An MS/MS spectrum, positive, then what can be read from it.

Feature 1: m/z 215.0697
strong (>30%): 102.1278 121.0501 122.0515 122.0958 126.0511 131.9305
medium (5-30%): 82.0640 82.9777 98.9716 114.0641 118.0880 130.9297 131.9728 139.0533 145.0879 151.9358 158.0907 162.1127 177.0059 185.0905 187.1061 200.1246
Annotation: No confident match or formula. Retention time: 0.4 min.

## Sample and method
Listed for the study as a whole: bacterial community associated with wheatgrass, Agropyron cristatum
Mass spectrometer: Agilent iFunnel 6550 Q-ToF LC/MS System
Preparation in this study: Agilent Eclipse C18 column (1.8 um, 2.1x50 mm), water/acetonitrile gradient with 0.1% formic acid, 2-98% in 18 min, 0.4 mL/min; Agilent 6550 Q-ToF, positive mode MS/MS.
Study design: Time-course study of the metabolic stability of control and wheatgrass-associated mixed microbial cultures.
Material: mixed microbial culture
Title: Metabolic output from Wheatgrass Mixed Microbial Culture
Keywords: stability, MMC
